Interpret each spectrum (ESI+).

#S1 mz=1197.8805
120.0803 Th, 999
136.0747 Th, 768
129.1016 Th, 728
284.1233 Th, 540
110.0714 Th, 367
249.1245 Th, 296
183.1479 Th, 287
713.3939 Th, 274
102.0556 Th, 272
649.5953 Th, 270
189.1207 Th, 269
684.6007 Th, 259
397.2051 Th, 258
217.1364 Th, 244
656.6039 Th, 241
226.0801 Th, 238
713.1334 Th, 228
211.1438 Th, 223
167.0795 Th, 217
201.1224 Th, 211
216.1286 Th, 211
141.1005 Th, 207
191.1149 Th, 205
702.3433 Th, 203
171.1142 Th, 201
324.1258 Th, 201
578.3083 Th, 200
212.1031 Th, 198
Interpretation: Small ions: 102.0556 C4H8NO2+. Formula: undetermined. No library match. Retention time: 6.8 min.

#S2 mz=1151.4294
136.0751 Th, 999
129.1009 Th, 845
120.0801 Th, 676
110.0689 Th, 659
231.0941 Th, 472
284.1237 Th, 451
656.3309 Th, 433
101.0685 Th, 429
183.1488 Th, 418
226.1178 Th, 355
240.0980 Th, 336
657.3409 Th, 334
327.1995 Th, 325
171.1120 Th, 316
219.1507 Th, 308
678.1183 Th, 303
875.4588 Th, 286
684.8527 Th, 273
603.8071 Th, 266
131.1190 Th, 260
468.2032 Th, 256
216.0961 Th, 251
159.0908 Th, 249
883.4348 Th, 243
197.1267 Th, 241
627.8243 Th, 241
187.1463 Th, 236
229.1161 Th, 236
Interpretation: Small ions: 159.0908 C10H11N2+. Formula: undetermined. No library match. Retention time: 6.8 min.

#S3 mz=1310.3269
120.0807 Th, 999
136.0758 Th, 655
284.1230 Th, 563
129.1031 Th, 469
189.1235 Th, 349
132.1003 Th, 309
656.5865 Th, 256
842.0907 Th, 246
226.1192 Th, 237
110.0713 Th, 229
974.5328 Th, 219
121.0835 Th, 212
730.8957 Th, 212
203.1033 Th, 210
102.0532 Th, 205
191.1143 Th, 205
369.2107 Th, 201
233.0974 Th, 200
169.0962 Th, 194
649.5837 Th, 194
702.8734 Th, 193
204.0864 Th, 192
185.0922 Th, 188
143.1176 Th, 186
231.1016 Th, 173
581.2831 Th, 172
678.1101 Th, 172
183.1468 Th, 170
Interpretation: Small ions: 136.0758 C8H10NO+. Formula: undetermined. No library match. Retention time: 6.8 min.

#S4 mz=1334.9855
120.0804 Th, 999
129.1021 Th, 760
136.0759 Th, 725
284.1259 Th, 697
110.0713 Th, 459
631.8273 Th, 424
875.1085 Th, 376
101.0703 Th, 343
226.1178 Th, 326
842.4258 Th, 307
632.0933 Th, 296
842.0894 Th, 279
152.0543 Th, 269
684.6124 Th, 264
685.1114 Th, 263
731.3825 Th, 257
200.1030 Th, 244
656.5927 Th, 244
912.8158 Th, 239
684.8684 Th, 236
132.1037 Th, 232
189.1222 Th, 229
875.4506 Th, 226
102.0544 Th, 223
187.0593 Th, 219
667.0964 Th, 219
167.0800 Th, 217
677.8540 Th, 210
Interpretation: Small ions: 136.0759 C8H10NO+, 102.0544 C4H8NO2+, 101.0703 C4H9N2O+. Formula: undetermined. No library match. Retention time: 6.8 min.

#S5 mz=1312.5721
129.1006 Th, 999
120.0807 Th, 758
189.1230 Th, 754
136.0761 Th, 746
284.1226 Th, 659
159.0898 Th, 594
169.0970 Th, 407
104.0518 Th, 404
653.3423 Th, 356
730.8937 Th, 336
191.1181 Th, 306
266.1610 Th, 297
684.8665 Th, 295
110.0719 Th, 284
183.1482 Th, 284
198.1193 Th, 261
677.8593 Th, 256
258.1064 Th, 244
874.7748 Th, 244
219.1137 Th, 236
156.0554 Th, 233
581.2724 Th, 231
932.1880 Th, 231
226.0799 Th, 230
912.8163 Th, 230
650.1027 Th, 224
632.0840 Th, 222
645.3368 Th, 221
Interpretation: Small ions: 136.0761 C8H10NO+. Formula: undetermined. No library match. Retention time: 6.8 min.

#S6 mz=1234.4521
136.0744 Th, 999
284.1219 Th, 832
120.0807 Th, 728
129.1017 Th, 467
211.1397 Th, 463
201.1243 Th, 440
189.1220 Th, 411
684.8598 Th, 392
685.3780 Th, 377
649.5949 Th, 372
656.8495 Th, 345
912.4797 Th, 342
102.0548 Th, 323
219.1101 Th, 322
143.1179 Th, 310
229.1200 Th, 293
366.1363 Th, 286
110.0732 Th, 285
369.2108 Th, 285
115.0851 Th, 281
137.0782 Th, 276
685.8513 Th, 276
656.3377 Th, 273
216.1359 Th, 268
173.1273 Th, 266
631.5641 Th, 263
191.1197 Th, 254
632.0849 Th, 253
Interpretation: Small ions: 143.1179 C7H15N2O+, 115.0851 C5H11N2O+, 102.0548 C4H8NO2+. Formula: undetermined. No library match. Retention time: 6.9 min.

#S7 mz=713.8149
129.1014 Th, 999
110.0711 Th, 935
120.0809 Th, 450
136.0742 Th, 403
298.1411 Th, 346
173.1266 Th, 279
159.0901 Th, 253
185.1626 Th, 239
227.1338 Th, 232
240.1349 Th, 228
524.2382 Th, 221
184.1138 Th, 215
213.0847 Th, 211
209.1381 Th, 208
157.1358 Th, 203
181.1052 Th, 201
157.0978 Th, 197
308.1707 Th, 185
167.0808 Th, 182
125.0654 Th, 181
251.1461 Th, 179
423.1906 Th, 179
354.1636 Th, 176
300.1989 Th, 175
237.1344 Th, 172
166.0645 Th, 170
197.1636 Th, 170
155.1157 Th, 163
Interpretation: Formula: undetermined. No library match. Retention time: 6.9 min.

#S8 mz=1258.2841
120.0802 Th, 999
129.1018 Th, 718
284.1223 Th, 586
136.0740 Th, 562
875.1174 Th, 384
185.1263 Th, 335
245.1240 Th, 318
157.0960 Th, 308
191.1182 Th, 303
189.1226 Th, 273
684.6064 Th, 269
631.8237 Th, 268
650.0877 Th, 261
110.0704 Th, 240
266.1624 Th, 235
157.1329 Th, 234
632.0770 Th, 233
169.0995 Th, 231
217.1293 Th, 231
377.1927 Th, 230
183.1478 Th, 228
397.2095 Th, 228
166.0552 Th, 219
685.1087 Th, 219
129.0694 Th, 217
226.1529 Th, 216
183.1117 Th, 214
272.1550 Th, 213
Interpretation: Small ions: 129.0694 C10H9+. Formula: undetermined. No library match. Retention time: 6.9 min.

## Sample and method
Sample origin: Homo sapiens
Acquired on: maXis
Material: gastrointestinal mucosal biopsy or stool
Method: aqueous extract, maXis
Title: Human dataset
